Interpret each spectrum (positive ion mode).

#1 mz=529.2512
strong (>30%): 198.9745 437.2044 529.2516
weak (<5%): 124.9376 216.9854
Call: Candidate ion formulas, none certain: C23H37N4O10+, score 0.20. Observed at 9.5 min.

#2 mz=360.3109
strong (>30%): 135.1169 [C10H15+] 191.1794 [C14H23+ loss of C6H19NO4]
medium (5-30%): 80.9481 83.0856 [C6H11+] 93.0701 [C7H9+] 95.0856 [C7H11+] 97.0649 [C6H9O+] 107.0856 [C8H11+] 109.1013 [C8H13+] 119.0854 [C9H11+] 121.1011 [C9H13+] 125.0962 [C8H13O+] 149.1327 [C11H17+] 153.1275 [C10H17O+] 184.8888 209.1896 313.6633 360.3116 [C20H42NO4+ precursor]
weak (<5%): 91.0541 [C7H7+] 91.8922 97.9686 121.1632 215.7552 347.7130
Call: Ion formula probably C20H42NO4+. Observed at 9.5 min.
Structure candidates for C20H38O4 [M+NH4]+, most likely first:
  3-hexanoyloxytetradecanoic acid, CCCCCCCCCCCC(CC(=O)O)OC(=O)CCCCC, p=6%
  8-hexanoyloxytetradecanoic acid, CCCCCCC(CCCCCCC(=O)O)OC(=O)CCCCC, p=4%
  other, p=90%

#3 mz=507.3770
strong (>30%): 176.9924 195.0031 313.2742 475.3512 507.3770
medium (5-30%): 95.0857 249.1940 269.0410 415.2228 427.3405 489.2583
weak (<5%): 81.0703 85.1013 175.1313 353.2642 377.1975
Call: Precursor loses CH4O to 475.3512. Low-mass fragments fit 95.0857 C7H11+. Observed at 9.7 min.

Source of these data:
MS platform: Q Exactive
This injection: run type: blank; method: Q Exactive
Study: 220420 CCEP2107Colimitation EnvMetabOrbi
Keywords: Ocean
Accession: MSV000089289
